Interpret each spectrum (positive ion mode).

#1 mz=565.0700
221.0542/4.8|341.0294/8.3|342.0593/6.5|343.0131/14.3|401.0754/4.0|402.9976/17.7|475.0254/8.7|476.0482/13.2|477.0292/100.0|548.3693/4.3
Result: Likely siloxane background ion. This scan alone may not settle the call. RT = 17.4 min

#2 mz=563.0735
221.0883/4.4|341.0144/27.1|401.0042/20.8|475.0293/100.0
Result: Likely siloxane background ion. This scan alone may not settle the call. RT = 17.5 min

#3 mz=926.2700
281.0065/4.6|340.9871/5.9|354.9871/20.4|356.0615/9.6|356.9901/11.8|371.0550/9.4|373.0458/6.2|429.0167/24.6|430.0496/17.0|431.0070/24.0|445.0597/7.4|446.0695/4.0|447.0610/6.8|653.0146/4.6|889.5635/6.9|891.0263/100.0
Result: Likely siloxane background ion. This scan alone may not settle the call. RT = 17.5 min

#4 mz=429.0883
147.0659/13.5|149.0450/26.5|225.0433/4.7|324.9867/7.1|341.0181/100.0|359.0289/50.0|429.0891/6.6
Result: Likely siloxane background ion. RT = 17.6 min

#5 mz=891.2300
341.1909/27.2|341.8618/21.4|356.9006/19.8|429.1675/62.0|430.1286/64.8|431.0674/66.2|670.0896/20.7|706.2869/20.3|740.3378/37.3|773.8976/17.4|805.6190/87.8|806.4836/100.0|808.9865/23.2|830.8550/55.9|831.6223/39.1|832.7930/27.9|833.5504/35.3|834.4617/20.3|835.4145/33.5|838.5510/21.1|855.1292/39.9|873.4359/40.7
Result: Tentative composition C42H44NaO20+. Some main peaks are unassigned, so the spectrum may be mixed. RT = 17.7 min

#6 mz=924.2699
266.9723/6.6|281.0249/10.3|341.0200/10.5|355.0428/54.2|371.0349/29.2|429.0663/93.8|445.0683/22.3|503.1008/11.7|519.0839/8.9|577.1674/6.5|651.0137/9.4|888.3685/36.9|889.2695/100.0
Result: Likely siloxane background ion. This scan alone may not settle the call. RT = 17.7 min

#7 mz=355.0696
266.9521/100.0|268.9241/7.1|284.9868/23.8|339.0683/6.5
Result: Likely inorganic or metal-containing ion. RT = 17.7 min

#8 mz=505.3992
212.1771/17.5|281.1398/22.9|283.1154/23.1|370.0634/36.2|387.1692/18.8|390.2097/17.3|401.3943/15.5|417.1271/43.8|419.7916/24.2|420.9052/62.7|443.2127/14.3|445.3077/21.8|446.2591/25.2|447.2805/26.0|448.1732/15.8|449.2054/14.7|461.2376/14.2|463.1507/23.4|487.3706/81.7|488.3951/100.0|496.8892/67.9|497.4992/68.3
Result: Tentative composition C30H53N2O4+. Some main peaks are unassigned, so the spectrum may be mixed. RT = 17.8 min

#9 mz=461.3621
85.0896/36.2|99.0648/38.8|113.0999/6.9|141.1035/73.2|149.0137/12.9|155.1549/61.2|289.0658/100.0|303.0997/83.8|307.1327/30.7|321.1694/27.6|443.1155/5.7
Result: The ion is C29H49O4+. This scan alone may not settle the call. Some main peaks are unassigned, so the spectrum may be mixed. RT = 17.8 min

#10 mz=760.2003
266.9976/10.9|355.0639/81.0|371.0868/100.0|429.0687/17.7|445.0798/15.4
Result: Likely siloxane background ion. This scan alone may not settle the call. RT = 18.0 min

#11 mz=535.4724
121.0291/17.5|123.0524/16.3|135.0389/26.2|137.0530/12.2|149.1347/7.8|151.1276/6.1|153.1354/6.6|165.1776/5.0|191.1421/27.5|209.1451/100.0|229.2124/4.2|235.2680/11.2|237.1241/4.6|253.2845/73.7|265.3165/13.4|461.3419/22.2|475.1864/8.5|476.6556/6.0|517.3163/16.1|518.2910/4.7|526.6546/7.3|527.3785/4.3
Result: The ion is C34H63O4+. This scan alone may not settle the call. RT = 18.1 min

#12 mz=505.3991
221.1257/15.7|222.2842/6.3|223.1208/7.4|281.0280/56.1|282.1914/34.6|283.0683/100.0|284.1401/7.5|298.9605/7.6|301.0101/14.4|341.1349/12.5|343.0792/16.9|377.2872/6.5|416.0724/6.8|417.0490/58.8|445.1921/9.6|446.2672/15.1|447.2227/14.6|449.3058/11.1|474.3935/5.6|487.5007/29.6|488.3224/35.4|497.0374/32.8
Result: Tentative composition C30H53N2O4+. This scan alone may not settle the call. Some main peaks are unassigned, so the spectrum may be mixed. RT = 18.1 min

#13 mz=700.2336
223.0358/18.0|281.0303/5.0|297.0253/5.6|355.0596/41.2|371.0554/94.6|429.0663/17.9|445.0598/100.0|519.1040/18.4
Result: Likely siloxane background ion. This scan alone may not settle the call. RT = 18.2 min

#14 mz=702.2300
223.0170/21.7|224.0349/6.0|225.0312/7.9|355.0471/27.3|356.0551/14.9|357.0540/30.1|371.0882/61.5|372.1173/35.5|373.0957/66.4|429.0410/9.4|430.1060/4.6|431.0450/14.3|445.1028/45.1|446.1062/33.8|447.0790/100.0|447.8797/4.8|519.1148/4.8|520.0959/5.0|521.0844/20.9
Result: Likely siloxane background ion. This scan alone may not settle the call. RT = 18.2 min

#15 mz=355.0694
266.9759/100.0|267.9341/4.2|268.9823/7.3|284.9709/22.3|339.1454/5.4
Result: Likely inorganic or metal-containing ion. RT = 18.3 min

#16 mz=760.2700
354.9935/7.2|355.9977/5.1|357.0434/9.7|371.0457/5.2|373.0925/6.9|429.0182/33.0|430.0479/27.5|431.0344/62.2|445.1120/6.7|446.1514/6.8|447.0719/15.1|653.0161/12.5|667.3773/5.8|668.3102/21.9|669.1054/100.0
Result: Likely siloxane background ion. This scan alone may not settle the call. RT = 18.4 min

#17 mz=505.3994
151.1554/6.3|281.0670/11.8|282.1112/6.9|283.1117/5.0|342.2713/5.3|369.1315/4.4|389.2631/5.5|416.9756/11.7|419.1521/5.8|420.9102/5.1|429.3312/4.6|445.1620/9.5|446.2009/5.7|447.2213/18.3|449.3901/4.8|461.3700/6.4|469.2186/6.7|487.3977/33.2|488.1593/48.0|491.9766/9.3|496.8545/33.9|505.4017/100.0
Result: Tentative composition C30H53N2O4+. This scan alone may not settle the call. Some main peaks are unassigned, so the spectrum may be mixed. RT = 18.5 min

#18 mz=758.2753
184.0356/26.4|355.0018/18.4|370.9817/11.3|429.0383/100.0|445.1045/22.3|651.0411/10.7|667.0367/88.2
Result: Likely siloxane background ion. This scan alone may not settle the call. RT = 18.6 min

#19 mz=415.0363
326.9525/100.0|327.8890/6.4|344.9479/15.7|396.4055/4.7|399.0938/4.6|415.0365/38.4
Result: Likely inorganic or metal-containing ion. RT = 18.7 min

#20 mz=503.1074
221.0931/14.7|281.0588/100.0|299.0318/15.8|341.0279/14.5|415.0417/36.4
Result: Likely siloxane background ion. This scan alone may not settle the call. RT = 18.7 min

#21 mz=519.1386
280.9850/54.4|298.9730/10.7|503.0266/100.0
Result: Likely siloxane background ion. This scan alone may not settle the call. RT = 18.7 min

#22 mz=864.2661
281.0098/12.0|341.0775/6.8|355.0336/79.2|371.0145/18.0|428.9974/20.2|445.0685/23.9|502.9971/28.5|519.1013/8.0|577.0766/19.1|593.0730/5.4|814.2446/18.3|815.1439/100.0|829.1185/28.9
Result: Likely siloxane background ion. This scan alone may not settle the call. RT = 18.8 min

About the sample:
MS platform: LTQ Velos ETD
Sample: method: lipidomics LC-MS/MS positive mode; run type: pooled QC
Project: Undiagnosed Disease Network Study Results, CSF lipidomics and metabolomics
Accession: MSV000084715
